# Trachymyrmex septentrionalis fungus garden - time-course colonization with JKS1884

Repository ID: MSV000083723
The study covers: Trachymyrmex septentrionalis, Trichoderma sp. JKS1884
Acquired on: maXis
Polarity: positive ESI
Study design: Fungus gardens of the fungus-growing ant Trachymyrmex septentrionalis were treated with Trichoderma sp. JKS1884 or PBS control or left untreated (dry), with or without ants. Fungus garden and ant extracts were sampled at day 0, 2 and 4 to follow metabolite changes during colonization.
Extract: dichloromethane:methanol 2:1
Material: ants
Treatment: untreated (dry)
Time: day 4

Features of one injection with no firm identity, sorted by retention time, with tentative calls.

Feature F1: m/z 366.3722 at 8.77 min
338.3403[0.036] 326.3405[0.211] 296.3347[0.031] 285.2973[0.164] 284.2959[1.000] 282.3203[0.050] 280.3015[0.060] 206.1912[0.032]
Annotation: [M+H]+ of C24H47NO; a weak lead is N-cyclohexyloctadecanamide, CCCCCCCCCCCCCCCCCC(=O)NC1CCCCC1 or something close to it. Confidence 0.62.
Fragment ions: 284.2959 = C18H38NO+; 280.3015 = C19H38N+
Ranked candidates for C24H47NO [M+H]+: N-cyclohexyloctadecanamide, CCCCCCCCCCCCCCCCCC(=O)NC1CCCCC1: 0.62; not listed: 0.38

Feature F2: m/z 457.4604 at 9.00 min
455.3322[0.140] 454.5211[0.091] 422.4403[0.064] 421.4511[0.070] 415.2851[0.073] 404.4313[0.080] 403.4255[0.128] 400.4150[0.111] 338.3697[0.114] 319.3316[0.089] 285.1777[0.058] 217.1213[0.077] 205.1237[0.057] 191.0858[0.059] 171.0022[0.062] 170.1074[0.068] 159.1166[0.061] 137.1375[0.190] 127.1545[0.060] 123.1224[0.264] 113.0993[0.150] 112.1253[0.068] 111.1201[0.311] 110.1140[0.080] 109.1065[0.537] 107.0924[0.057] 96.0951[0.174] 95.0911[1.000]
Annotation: Best ion formula, uncertain: C29H61O3+. Another ion of the same compound would help confirm this. Much of the strong signal is not assigned to this ion.

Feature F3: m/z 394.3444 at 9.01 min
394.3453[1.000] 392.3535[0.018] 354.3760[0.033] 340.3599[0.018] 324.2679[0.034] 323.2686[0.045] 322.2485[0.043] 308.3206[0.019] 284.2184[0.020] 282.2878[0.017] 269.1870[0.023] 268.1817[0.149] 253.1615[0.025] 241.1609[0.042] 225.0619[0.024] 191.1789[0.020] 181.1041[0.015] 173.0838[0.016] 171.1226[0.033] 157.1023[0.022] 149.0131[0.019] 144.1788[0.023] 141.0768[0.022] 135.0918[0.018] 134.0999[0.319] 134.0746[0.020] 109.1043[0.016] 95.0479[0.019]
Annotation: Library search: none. Formula: undetermined. Fragments with one fitting formula: 157.1023 C12H13+, 141.0768 C5H9N4O+, 135.0918 C8H11N2+.

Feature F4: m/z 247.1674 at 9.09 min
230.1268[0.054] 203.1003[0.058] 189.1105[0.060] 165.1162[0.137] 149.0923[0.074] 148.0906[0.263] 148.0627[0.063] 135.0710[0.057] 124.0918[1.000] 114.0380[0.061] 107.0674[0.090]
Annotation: Best ion formula, uncertain: C12H19N6+. A better scan would help confirm this. Much of the strong signal is not assigned to this ion.

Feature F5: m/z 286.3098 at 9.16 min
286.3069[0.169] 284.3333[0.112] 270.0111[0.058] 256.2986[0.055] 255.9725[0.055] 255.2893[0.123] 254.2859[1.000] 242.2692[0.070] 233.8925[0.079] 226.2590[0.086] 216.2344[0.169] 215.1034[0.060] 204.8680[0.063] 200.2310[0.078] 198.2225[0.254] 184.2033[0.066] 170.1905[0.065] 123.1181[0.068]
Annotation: Likely formula C18H39NO ([M+H]+, ion C18H40NO+). A better scan would help confirm this. Confidence 0.91.
Fragment ions: 254.2859 = C17H36N+; 216.2344 = C13H30NO+; 198.2225 = C13H28N+; 170.1905 = C11H24N+; 123.1181 = C9H15+

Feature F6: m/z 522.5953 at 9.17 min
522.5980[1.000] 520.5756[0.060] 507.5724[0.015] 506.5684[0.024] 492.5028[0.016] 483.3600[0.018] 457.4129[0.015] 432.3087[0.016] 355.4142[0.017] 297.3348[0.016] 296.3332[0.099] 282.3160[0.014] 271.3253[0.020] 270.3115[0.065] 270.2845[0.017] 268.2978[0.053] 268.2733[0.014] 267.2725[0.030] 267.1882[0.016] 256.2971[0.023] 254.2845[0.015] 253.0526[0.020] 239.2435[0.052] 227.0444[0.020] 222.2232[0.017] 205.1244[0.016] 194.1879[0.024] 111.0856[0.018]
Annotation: Best ion formula, uncertain: C36H76N+.

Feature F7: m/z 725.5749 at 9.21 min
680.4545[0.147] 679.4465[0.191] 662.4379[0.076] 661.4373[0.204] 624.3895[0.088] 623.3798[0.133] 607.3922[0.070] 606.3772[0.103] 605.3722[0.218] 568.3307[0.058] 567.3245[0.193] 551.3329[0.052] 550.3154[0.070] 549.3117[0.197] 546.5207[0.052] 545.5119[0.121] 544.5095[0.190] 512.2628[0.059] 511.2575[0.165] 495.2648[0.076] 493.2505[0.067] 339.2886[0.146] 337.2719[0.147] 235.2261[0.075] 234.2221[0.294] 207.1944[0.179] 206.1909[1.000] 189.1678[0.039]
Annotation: Best ion formula, uncertain: C42H78NO8+. What was isolated is the M+1 isotope of that ion.

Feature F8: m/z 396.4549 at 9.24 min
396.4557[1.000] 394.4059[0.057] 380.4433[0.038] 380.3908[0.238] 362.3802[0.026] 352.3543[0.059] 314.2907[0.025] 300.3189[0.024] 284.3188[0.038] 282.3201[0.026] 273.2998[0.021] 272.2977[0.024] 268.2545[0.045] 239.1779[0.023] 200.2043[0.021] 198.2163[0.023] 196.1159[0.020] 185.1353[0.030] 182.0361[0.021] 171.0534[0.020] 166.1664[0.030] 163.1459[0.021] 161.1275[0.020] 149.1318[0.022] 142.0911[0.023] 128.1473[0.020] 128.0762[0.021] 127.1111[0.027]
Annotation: Best ion formula, uncertain: C27H58N+. A better scan would help confirm this.

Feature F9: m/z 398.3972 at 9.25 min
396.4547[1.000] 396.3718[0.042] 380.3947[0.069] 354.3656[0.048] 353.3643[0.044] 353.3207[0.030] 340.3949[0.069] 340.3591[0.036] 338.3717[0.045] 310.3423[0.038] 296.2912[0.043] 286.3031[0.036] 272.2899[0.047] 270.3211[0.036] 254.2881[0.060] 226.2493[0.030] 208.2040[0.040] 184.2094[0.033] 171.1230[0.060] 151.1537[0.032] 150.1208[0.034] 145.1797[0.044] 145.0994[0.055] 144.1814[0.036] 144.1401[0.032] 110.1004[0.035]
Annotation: Best ion formula, uncertain: C25H52NO2+. Much of the strong signal is not assigned to this ion.

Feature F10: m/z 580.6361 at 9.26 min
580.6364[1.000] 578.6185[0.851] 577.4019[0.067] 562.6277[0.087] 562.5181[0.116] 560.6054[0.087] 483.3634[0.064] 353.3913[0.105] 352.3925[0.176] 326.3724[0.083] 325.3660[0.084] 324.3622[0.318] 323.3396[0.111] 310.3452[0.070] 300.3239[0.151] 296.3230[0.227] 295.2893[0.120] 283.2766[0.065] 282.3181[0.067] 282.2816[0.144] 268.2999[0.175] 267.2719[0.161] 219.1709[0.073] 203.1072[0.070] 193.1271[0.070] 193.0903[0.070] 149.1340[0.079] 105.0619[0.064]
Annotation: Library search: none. Formula: undetermined. Precursor loses H2O to 562.6277. Fragments with one fitting formula: 149.1340 C11H17+.

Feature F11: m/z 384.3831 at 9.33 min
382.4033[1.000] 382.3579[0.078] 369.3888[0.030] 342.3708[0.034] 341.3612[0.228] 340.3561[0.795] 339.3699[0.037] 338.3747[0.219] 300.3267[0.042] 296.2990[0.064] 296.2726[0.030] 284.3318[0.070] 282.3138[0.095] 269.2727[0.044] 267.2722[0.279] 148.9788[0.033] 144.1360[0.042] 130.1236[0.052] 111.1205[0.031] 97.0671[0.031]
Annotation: The ion is C24H50NO2+. A better scan would help confirm this. Much of the strong signal is not assigned to this ion.

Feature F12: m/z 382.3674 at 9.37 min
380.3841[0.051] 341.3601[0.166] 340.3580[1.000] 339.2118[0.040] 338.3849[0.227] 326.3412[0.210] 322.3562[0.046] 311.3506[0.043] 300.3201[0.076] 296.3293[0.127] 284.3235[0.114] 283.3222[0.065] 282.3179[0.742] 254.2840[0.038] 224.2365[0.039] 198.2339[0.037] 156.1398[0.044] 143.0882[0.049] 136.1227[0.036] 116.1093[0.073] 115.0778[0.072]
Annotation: The ion is C24H48NO2+. A better scan would help confirm this. Confidence 0.91.
Fragment ions: 340.3580 = C22H46NO+; 326.3412 = C21H44NO+; 282.3179 = C19H40N+; 156.1398 = C9H18NO+

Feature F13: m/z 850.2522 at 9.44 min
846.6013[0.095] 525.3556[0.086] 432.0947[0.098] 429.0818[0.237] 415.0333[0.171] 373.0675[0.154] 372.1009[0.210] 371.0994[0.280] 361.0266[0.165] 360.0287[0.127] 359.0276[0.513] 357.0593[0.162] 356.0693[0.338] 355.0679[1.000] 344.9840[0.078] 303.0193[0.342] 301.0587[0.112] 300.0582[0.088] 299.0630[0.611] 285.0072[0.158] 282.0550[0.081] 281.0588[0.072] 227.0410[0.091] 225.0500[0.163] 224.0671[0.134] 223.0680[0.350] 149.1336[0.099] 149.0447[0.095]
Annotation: Reads as siloxane background ion. A better scan would help confirm this. Confidence 0.93.

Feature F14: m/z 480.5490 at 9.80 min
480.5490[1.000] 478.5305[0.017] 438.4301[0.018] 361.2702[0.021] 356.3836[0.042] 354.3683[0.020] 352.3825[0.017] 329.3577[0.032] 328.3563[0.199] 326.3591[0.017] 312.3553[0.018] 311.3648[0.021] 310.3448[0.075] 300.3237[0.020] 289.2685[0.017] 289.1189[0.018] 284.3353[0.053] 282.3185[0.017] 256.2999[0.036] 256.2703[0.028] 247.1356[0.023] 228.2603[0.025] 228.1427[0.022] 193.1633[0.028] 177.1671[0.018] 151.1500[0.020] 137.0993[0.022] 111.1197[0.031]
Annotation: Best ion formula, uncertain: C33H70N+.

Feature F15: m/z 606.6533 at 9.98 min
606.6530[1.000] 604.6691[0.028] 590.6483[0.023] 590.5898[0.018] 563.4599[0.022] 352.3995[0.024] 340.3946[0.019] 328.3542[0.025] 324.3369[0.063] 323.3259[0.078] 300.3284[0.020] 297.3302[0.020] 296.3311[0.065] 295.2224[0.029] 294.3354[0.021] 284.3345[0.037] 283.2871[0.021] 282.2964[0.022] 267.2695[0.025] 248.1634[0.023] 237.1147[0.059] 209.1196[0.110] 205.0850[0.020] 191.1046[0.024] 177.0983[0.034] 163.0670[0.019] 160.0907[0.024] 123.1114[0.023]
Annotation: Reads as siloxane background ion. A better scan would help confirm this. Confidence 0.93.
